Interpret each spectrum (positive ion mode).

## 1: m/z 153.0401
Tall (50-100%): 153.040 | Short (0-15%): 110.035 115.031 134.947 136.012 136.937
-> Tentatively Oxypurinol, O=c1nc2[nH][nH]cc-2c(=O)[nH]1 or a related isomer (C5H4N4O2, [M+H]+). Eluted at 0.5 min.

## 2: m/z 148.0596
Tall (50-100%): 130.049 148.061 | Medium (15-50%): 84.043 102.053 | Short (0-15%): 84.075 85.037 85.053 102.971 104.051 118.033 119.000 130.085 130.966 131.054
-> Tentative composition C5H10NO4+. A better scan would help confirm this. Eluted at 0.4 min.

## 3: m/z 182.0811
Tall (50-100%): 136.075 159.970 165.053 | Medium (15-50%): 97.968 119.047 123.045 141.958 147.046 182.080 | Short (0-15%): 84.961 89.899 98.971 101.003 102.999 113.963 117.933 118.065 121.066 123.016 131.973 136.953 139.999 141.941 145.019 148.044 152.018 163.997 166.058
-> The ion is C9H12NO3+. A better scan would help confirm this. Eluted at 0.5 min.

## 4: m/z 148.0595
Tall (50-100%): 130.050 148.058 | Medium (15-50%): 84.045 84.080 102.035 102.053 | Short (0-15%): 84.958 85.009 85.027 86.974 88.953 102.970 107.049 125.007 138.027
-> Precursor loses CH2O2 to 102.053. Fragments with one fitting formula: 84.045 C4H6NO+. Commonly read as 84.045 (glutamate or glutamine fragment), though other structures fit. No confident formula. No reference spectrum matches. Eluted at 0.5 min.

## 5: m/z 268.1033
Tall (50-100%): 136.061 [C5H6N5+ protonated adenine] 268.103 [C10H14N5O4+ precursor] | Medium (15-50%): 137.046 [C5H5N4O+] | Short (0-15%): 132.076 138.047
-> Likely Adenosine, Nc1ncnc2c1ncn2C1OC(CO)C(O)C1O (C10H13N5O4, [M+H]+). Likely class: Purine nucleosides. (p = 0.83). Eluted at 0.3 min.
Candidates for C10H13N5O4 [M+H]+, with the chance of each: Adenosine, Nc1ncnc2c1ncn2C1OC(CO)C(O)C1O 83%; something else 17%

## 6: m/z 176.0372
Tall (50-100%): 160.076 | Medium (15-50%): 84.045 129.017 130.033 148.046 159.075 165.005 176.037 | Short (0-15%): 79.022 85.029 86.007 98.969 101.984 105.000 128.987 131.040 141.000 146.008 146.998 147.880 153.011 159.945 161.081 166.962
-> Tentative composition C6H10NO3S+. The call may need more than this one scan. Eluted at 0.4 min.

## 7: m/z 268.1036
Tall (50-100%): 136.061 [C5H6N5+ protonated adenine] 268.103 [C10H14N5O4+ precursor] | Medium (15-50%): 137.046 [C5H5N4O+] | Short (0-15%): 119.034 132.076 [C4H10N3O2+]
-> Likely Adenosine, Nc1ncnc2c1ncn2C1OC(CO)C(O)C1O (C10H13N5O4, [M+H]+). Likely class: Purine nucleosides. (p = 0.84). Eluted at 0.3 min.
Candidates for C10H13N5O4 [M+H]+, with the chance of each: Adenosine, Nc1ncnc2c1ncn2C1OC(CO)C(O)C1O 84%; something else 16%

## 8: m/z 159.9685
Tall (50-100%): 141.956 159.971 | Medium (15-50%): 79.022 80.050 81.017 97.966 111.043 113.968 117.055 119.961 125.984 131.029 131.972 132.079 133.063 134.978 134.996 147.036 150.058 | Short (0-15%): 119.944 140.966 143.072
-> Precursor loses CO to 131.972. No confident formula. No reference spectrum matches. Eluted at 0.6 min.

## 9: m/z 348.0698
Tall (50-100%): 136.061 [C5H6N5+] | Medium (15-50%): 348.070 [C10H15N5O7P+ precursor] | Short (0-15%): 137.046 137.064 268.100 307.086 346.051
-> Tentatively adenosine 5'-monophosphate, Nc1ncnc2c1ncn2C1OC(COP(=O)(O)O)C(O)C1O or a related isomer (C10H14N5O7P, [M+H]+). A better scan would help confirm this. (p = 0.52). Eluted at 0.4 min.
Candidates for C10H14N5O7P [M+H]+, with the chance of each: adenosine 5'-monophosphate, Nc1ncnc2c1ncn2C1OC(COP(=O)(O)O)C(O)C1O 32%; 2'-Adenylic acid, Nc1ncnc2c1ncn2C1OC(CO)C(O)C1OP(=O)(O)O 13%; 3'-AMP, Nc1ncnc2c1ncn2C1OC(CO)C(OP(=O)(O)O)C1O 6%; N=c1ncn(C2OC(COP(=O)(O)O)C(O)C2O)c2nc[nH]c12 5%; something else 44%

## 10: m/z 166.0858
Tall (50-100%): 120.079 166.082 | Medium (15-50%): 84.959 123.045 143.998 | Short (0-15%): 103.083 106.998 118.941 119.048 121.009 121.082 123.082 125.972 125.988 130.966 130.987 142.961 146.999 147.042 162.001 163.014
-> Precursor loses CH2O2 to 120.079. Fragments with one fitting formula: 120.079 C8H10N+. Commonly read as 120.079 (phenylalanine immonium), though other structures fit. No confident formula. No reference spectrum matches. Eluted at 0.6 min.

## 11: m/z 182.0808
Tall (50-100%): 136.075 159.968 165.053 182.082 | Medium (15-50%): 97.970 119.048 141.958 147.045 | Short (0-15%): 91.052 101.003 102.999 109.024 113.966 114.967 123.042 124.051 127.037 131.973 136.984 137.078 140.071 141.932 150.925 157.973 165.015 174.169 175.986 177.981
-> Precursor loses NH3 to 165.053, CH2O2 to 136.075. No confident formula. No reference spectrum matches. Eluted at 0.5 min.

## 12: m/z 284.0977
Tall (50-100%): 152.056 [C5H6N5O+] | Medium (15-50%): 150.079 [C8H10N2O+•] | Short (0-15%): 109.052 110.036 133.065 135.030 [C5H3N4O+] 139.115 153.042 153.064 190.931 190.965 193.005 194.123 205.066 207.017 244.926 246.032 246.926 256.056 266.088 [C10H12N5O4+ (H2O lost)] 267.165
-> Ion C10H14N5O5+, likely [M+H]+ of C10H13N5O5; structure open. (p = 0.86). Eluted at 0.6 min.
Candidates for C10H13N5O5 [M+H]+, with the chance of each: Guanosine, Nc1nc2c(ncn2C2OC(CO)C(O)C2O)c(=O)[nH]1 20%; Crotonoside, Nc1nc(O)nc2c1ncn2C1OC(CO)C(O)C1O 5%; something else 75%

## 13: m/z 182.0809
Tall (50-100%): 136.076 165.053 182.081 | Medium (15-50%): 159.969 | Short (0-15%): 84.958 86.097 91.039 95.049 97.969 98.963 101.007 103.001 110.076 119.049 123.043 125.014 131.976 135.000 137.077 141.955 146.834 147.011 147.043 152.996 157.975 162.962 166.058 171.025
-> Tentatively Tyrosine, NC(Cc1ccc(O)cc1)C(=O)O (C9H11NO3, [M+H]+). Eluted at 0.4 min.

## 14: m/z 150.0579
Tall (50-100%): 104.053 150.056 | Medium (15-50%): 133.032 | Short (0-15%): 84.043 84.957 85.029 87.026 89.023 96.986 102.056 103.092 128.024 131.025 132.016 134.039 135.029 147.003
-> Precursor loses NH3 to 133.032, CH2O2 to 104.053. Candidate ion formulas, none certain: C5H12NO2S+ 0.76. If right, neutral C5H11NO2S, [M+H]+. If C5H12NO2S+: fragment formulas: 133.032 C5H9O2S+, 104.053 C4H10NS+, 87.026 C4H7S+, 85.029 C4H5O2+. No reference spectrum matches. Eluted at 0.4 min.

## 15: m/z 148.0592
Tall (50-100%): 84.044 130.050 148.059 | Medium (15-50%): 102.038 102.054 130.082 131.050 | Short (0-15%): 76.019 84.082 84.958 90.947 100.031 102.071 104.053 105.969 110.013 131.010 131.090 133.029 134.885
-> Precursor loses CH2O2 to 102.054, CH2O2 + H2O to 84.044. Fragments with one fitting formula: 130.050 C5H8NO3+, 102.054 C4H8NO2+, 84.044 C4H6NO+. Commonly read as 84.044 (glutamate or glutamine fragment), though other structures fit. No confident formula. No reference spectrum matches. Eluted at 0.4 min.

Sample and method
Organism: Mus musculus
Acquired on: maXis
Study: CalTech murine model autism study
